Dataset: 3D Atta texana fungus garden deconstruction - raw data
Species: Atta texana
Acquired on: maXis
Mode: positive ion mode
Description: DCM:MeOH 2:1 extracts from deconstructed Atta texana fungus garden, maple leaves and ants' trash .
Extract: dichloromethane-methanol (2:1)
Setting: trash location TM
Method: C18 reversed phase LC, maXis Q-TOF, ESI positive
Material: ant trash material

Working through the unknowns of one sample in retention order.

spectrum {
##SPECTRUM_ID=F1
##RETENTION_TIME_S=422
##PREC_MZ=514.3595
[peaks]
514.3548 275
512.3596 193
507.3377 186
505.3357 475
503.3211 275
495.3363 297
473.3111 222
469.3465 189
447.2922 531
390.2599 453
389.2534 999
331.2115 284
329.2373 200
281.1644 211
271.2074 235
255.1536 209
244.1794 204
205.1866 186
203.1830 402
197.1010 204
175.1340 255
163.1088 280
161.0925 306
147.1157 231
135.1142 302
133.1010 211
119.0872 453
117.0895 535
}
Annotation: Low-mass fragments fit 133.1010 C10H13+. Formula: undetermined. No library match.

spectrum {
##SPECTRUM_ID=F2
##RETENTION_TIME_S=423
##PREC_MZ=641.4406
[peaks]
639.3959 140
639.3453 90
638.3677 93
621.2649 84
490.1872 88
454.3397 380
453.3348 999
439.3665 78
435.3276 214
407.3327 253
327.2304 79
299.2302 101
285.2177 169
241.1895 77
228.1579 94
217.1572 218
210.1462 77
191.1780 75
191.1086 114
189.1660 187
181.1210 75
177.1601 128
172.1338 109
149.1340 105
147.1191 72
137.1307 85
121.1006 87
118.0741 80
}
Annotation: The ion is C39H61O7+. This scan alone may not settle the call.

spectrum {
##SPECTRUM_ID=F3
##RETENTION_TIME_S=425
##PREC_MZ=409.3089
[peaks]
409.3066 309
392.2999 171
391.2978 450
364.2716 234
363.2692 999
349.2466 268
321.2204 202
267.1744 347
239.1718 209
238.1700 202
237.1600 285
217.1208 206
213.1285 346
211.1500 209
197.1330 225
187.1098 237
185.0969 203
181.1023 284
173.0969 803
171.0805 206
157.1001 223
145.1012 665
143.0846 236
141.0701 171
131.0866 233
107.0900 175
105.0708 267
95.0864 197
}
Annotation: The ion is C28H41O2+. This scan alone may not settle the call.

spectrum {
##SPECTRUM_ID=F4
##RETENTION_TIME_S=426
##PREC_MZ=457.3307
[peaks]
217.1973 328
217.1602 248
203.1788 597 C15H23+
201.1599 230
199.1456 276
191.1784 423
189.1640 865 C14H21+
187.1458 232
177.1649 322
175.1482 404 C13H19+
175.1099 234
163.1481 305 C12H19+
161.1353 240
159.1141 301
153.0524 336
151.1496 213
149.1316 474 C11H17+
147.1167 622 C11H15+
145.1015 223 C11H13+
135.1158 301 C10H15+
135.0441 618 C8H7O2+
133.1008 366 C10H13+
121.1016 673 C9H13+
119.0853 440 C9H11+
109.1012 999 C8H13+
107.0857 286 C8H11+
105.0725 235
95.0862 428 C7H11+
}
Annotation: The ion is C29H45O4+. This scan alone may not settle the call.

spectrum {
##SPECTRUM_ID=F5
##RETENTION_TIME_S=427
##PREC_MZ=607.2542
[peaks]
607.2557 594 C35H35N4O6+ (precursor)
605.4092 26
591.2820 25
580.2745 38
579.2624 190 C34H35N4O5+
562.2669 31
549.2434 76
548.2368 371
547.2326 999 C33H31N4O4+
531.2566 24
530.2578 33
520.2448 51
519.2356 127
503.2471 36
491.2617 30
490.2401 23
488.2202 21
476.2115 25
475.2084 65
474.1976 34
473.2053 24
461.1984 22
447.2090 22
446.2115 41 C31H28NO2+
427.3231 21
334.2427 33
261.1547 20
161.1302 30
}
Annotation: Ion formula probably C35H35N4O6+. This scan alone may not settle the call.

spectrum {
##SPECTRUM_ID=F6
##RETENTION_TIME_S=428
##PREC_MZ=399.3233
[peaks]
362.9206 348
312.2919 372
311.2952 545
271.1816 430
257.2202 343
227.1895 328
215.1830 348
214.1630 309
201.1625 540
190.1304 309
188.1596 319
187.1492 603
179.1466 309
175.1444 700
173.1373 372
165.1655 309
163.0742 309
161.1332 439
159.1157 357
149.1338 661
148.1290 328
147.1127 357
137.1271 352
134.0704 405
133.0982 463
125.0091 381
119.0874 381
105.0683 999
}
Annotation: Ion formula probably C27H43O2+. This scan alone may not settle the call.

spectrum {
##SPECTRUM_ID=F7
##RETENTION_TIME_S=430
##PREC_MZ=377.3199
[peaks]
377.3178 581
253.1916 84
252.1842 62
251.1768 61
237.1635 63 C18H21+
225.1609 42
223.1479 25
211.1476 49 C16H19+
209.1329 39
199.1483 30
198.1382 40
197.1320 146 C15H17+
185.1328 42 C14H17+
183.1166 54 C14H15+
171.1176 83 C13H15+
160.1206 72
159.1173 509 C12H15+
158.1044 115
157.1012 999 C12H13+
155.0847 25
149.1324 130 C11H17+
144.0927 27
143.0835 28
142.0755 63
135.1172 24
131.0840 25
121.1006 28
107.0864 55 C8H11+
}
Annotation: Ion formula probably C28H41+.

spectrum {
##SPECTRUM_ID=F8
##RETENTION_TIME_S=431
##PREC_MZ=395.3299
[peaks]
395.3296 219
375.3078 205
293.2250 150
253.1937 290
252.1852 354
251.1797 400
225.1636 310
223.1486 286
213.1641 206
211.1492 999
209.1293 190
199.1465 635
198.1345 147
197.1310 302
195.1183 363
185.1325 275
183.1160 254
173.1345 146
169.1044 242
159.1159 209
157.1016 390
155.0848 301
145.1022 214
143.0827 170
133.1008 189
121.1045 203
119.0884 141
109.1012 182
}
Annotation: Ion formula probably C28H43O+. Another ion of the same compound would help confirm this.

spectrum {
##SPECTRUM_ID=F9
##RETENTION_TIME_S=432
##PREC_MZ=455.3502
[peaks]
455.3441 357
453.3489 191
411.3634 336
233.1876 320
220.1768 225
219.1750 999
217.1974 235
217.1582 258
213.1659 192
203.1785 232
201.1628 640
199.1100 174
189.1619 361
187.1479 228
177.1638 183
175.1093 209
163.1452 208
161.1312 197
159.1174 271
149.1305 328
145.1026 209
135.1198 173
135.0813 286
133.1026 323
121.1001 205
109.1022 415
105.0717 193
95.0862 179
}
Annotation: Ion C30H47O3+, likely [M+H]+ of C30H46O3; structure open.

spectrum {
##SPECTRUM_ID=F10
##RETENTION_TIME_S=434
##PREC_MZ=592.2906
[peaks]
592.2914 197 C35H38N5O4+ (precursor)
564.2903 23
561.2717 63
560.2692 94
534.2739 65
533.2733 339
532.2708 999 C33H34N5O2+
517.2598 27
515.2434 49 C33H31N4O2+
504.2744 36
503.2407 33
488.2691 36
487.2643 32
476.2594 33
474.2410 25
473.2325 45 C31H29N4O+
461.2283 42
184.0709 24
}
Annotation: Ion C35H38N5O4+, likely [M+H]+ of C35H37N5O4; structure open. Likely class: Tetrapyrroles and derivatives.

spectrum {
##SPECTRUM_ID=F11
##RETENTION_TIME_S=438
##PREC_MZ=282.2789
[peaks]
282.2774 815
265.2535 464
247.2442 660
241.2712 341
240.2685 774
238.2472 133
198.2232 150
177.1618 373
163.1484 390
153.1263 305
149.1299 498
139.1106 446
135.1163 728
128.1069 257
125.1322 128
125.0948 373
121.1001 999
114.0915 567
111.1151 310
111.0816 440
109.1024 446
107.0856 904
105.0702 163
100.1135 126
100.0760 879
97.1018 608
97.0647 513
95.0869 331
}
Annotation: The ion is C18H36NO+. This scan alone may not settle the call.

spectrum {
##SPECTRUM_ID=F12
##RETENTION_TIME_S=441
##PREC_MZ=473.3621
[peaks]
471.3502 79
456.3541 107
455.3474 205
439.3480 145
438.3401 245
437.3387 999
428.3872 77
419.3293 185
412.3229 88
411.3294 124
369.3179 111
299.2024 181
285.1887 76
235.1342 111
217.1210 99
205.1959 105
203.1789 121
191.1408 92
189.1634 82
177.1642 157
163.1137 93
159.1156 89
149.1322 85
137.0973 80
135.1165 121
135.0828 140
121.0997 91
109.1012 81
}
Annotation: The ion is C30H49O4+. Another ion of the same compound would help confirm this.

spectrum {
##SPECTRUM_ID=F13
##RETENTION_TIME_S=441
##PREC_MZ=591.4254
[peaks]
589.8584 32
589.4261 104
533.2750 49
532.2698 172
503.2766 33
423.2711 35
413.3688 101
412.3679 209
411.3623 999 C29H47O+
376.2989 39
311.1230 40
285.1606 32
249.1309 62
239.1820 36
232.1075 48
223.1002 34
211.1067 34
200.1501 45
197.1360 32
173.1428 34
163.0851 42
161.1294 64
159.1179 32
157.0959 58
155.0134 37
150.0985 35
133.0984 34
116.0758 40
}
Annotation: Ion C35H59O7+, likely [M+H]+ of C35H58O7; structure open.

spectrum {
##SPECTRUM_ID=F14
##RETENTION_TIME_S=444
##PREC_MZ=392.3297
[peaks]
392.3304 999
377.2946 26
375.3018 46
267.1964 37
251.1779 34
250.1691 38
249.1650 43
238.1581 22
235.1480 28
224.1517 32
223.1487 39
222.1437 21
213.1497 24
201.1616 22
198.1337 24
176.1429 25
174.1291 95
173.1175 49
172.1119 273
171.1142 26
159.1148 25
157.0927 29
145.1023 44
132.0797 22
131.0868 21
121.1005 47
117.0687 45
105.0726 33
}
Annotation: Ion formula probably C28H42N+. This scan alone may not settle the call.

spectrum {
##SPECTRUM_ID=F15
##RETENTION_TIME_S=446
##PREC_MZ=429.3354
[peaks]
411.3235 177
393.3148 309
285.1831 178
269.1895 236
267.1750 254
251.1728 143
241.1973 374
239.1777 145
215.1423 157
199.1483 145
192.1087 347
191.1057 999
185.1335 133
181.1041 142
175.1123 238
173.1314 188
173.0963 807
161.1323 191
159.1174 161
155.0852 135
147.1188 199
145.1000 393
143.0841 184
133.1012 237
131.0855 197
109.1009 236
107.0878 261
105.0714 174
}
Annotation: The ion is C28H45O3+. This scan alone may not settle the call.

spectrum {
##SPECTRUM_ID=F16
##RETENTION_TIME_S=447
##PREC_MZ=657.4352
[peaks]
528.3045 59
527.2996 149 C31H43O7+
472.2375 40
471.2372 173 C27H35O7+
433.1842 86 C23H29O8+
416.1816 56
415.1748 262 C23H27O7+
379.2489 28
325.1931 24
324.1899 173
323.1848 898 C18H27O5+
285.1325 29
268.1264 156
267.1226 999 C14H19O5+
220.1776 35
219.1746 133 C15H23O+
205.1232 24
163.1106 164
161.0802 47 C7H13O4+
159.0807 24
149.0591 48 C9H9O2+
107.0504 22
}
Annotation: [M+H]+ of C39H60O8; best candidate, uncertain: CC(C)(C)c1cc(CCC(=O)OCC(CO)(CO)COC(=O)CCc2cc(C(C)(C)C)c(O)c(C(C)(C)C)c2)cc(C(C)(C)C)c1O.
Chance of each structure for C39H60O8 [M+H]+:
  CC(C)(C)c1cc(CCC(=O)OCC(CO)(CO)COC(=O)CCc2cc(C(C)(C)C)c(O)c(C(C)(C)C)c2)cc(C(C)(C)C)c1O 0.65
  CC(C)(C)c1cc(CCC(=O)OCC(C)(COC(=O)CCc2cc(C(C)(C)C)c(O)c(C(C)(C)C)c2)C(O)O)cc(C(C)(C)C)c1O 0.07
  none of these 0.28

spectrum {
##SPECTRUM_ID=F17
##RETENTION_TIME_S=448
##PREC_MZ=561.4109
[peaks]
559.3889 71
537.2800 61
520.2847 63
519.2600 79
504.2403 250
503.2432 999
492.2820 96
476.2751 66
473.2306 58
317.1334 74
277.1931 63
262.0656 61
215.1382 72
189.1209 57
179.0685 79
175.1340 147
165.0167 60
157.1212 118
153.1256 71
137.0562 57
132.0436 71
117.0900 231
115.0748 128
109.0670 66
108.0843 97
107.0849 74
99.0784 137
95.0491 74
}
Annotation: Low-mass fragments fit 107.0849 C8H11+, 95.0491 C6H7O+. Formula: undetermined. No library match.

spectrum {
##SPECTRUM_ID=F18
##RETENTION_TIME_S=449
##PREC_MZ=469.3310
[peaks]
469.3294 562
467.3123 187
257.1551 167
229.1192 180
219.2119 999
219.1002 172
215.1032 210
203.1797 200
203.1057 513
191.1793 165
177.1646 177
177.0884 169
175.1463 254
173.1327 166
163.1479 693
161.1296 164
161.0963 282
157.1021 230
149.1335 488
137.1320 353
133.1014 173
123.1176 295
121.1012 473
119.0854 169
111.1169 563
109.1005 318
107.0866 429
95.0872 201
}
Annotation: The ion is C30H45O4+. This scan alone may not settle the call.

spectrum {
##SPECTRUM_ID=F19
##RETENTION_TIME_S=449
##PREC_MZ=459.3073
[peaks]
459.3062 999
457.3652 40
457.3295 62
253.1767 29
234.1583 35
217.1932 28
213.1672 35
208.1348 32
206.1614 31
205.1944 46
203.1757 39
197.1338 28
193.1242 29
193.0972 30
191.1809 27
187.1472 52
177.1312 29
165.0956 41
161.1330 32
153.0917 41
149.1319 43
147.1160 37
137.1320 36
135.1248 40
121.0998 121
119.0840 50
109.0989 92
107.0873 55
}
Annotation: Low-mass fragments fit 161.1330 C12H17+, 153.0917 C9H13O2+, 149.1319 C11H17+, 147.1160 C11H15+, 137.1320 C10H17+. Formula: undetermined. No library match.
